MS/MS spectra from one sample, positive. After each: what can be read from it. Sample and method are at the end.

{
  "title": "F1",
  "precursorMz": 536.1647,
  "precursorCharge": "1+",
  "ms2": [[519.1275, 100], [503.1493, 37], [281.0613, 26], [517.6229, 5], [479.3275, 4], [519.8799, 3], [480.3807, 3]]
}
Reads as siloxane background ion. This scan alone may not settle the call. Elutes at 52.6 min.

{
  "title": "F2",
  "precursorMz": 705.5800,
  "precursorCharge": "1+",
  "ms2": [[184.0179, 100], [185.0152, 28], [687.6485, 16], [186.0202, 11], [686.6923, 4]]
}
Best ion formula, uncertain: C40H82O7P+. This scan alone may not settle the call. Much of the strong signal is not assigned to this ion. Elutes at 52.7 min.

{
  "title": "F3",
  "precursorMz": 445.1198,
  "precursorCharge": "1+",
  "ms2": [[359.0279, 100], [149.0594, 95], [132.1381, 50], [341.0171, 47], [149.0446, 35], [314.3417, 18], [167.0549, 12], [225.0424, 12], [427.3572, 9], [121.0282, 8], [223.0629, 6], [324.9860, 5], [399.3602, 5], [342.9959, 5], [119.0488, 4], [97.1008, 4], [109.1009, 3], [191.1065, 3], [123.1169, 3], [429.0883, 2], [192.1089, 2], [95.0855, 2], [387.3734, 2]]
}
Reads as siloxane background ion. Elutes at 51.7 min.

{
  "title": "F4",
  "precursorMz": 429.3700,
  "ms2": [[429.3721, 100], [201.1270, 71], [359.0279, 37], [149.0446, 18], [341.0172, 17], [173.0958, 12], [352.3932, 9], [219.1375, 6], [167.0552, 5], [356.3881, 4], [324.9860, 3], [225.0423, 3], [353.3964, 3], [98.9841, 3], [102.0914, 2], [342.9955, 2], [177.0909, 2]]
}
Reads as siloxane background ion. Elutes at 51.7 min.

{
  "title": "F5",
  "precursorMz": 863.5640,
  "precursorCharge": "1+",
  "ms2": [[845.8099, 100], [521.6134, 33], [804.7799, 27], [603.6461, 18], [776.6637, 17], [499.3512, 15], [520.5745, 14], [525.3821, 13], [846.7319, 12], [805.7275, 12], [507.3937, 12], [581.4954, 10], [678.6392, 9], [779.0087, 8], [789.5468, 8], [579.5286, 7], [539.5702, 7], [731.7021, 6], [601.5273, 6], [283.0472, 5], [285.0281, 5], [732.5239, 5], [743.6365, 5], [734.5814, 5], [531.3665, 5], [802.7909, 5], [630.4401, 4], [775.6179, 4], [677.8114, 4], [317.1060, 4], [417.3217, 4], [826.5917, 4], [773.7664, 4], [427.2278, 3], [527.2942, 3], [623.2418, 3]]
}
The ion is C45H84O13P+. Another ion of the same compound would help confirm this. Much of the strong signal is not assigned to this ion. Elutes at 51.4 min.

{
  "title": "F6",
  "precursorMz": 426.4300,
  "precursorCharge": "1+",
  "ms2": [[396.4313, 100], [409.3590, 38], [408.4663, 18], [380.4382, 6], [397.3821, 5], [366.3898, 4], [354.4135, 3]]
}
Best ion formula, uncertain: C27H56NO2+. Elutes at 51.9 min.

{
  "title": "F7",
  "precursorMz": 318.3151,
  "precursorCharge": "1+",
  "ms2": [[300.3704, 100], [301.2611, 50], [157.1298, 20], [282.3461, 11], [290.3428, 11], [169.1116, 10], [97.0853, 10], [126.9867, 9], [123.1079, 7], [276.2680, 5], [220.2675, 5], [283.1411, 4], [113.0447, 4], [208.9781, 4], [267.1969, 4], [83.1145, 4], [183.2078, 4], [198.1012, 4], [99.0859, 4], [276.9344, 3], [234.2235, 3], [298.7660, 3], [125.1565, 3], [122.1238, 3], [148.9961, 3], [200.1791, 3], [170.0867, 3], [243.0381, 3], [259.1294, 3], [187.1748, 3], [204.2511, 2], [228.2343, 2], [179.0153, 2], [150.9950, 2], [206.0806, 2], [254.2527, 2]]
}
Best ion formula, uncertain: C22H40N+. Elutes at 52.8 min.

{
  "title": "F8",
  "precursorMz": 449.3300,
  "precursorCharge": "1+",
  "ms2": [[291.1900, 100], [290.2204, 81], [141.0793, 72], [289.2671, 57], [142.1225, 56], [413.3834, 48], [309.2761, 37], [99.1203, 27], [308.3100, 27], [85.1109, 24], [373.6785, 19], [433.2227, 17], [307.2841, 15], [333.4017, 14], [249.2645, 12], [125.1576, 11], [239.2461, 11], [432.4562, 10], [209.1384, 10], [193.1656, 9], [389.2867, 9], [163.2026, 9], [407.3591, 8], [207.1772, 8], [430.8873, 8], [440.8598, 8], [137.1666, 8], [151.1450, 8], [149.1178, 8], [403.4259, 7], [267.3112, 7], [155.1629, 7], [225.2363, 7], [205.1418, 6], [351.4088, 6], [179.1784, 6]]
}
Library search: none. No formula scored well. Losses from the precursor: C2H8NO4P to 308.3100. Small ions: 149.1178 C7H17O3+, 142.1225 C8H16NO+. Elutes at 52.5 min.

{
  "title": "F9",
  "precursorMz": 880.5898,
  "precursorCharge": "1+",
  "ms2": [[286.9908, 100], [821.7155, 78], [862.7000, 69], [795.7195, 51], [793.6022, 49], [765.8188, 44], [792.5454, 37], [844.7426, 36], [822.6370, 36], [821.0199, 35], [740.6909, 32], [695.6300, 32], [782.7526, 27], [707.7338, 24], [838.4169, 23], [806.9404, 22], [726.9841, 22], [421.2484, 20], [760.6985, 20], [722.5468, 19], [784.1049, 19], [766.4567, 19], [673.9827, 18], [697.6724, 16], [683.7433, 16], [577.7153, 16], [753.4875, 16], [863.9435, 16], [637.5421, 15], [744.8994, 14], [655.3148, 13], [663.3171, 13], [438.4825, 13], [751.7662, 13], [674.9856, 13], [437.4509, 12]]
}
Best ion formula, uncertain: C45H87NO13P+. Much of the strong signal is not assigned to this ion. Elutes at 52.3 min.

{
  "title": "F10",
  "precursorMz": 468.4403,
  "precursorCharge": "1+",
  "ms2": [[468.4405, 100, "precursor"], [368.3520, 59, "C23H46NO2+"], [328.3207, 14, "C20H42NO2+"], [311.2942, 11, "C20H39O2+"], [412.3784, 3, "C25H50NO3+ loss of C4H8"], [123.1167, 2]]
}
Tentatively CCCCCCCCCCCCCCCCCC(=O)OCCN1C(C)(C)CC(O)CC1(C)C or a related isomer (C29H57NO3, [M+H]+). Likely class: Fatty Acyls. Elutes at 53.0 min.
Structure candidates for C29H57NO3 [M+H]+, most likely first: CCCCCCCCCCCCCCCCCC(=O)OCCN1C(C)(C)CC(O)CC1(C)C 0.69; other 0.31

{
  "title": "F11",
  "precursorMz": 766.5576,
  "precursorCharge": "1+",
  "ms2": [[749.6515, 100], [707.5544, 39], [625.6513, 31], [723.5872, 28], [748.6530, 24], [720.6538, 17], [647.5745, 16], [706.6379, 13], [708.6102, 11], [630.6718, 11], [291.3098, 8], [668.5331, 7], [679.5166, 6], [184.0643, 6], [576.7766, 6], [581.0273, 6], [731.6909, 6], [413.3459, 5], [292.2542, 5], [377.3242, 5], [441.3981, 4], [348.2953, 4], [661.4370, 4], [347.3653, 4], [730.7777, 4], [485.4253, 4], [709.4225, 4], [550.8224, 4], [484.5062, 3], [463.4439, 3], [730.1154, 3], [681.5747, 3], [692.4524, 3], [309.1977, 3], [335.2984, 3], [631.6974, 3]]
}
Best ion formula, uncertain: C40H81NO10P+. Much of the strong signal is not assigned to this ion. Elutes at 51.8 min.

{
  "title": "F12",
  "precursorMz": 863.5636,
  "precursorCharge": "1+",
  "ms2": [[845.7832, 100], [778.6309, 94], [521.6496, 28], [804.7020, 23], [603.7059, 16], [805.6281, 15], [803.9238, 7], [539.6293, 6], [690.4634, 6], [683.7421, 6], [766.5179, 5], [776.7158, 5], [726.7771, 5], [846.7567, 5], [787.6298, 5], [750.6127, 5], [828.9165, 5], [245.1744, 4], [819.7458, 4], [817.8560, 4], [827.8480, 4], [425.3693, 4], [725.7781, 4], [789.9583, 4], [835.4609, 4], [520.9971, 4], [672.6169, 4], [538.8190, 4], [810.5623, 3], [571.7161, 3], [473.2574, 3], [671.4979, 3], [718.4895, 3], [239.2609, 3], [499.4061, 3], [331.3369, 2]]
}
The ion is C45H84O13P+. Another ion of the same compound would help confirm this. Much of the strong signal is not assigned to this ion. Elutes at 52.5 min.

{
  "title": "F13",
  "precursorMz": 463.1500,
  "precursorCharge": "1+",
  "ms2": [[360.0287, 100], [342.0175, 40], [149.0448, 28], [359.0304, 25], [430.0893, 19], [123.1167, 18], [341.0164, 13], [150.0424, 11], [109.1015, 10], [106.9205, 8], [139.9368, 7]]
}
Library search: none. No formula scored well. Small ions: 123.1167 C9H15+, 109.1015 C8H13+. Elutes at 51.7 min.

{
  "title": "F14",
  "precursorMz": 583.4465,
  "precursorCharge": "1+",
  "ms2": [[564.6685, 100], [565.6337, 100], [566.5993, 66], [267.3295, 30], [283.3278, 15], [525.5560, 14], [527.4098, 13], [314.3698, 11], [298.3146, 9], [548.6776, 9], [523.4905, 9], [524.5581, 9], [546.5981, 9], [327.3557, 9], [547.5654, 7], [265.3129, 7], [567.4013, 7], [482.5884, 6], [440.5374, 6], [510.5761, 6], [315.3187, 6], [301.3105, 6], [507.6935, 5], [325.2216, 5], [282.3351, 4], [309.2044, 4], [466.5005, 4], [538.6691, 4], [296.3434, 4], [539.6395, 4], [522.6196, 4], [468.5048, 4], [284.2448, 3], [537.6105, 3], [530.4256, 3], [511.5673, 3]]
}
Best ion formula, uncertain: C36H59N2O4+. This scan alone may not settle the call. Elutes at 52.9 min.

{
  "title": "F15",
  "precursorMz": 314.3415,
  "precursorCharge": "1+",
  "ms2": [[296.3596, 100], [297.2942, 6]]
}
Best ion formula, uncertain: C20H44NO+. Much of the strong signal is not assigned to this ion. Elutes at 53.0 min.

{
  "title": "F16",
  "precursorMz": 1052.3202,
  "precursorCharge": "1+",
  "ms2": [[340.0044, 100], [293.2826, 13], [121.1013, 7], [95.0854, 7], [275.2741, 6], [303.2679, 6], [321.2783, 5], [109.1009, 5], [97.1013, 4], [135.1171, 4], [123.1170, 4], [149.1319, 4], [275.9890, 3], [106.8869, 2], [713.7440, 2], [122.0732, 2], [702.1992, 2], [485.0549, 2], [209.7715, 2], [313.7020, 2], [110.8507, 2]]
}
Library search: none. No formula scored well. Small ions: 121.1013 C9H13+, 95.0854 C7H11+. Elutes at 52.6 min.

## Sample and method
Species: Homo sapiens
Acquired on: LTQ Orbitrap Velos
Preparation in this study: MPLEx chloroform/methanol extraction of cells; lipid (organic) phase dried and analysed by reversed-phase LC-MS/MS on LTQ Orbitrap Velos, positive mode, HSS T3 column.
Sample: extract: MPLEx chloroform/methanol, lipid phase; time: 48 h; method: lipidomics, positive mode, LC-MS/MS, LTQ Orbitrap Velos; material: primary human airway epithelial cells; treatment: mock infection
Dataset: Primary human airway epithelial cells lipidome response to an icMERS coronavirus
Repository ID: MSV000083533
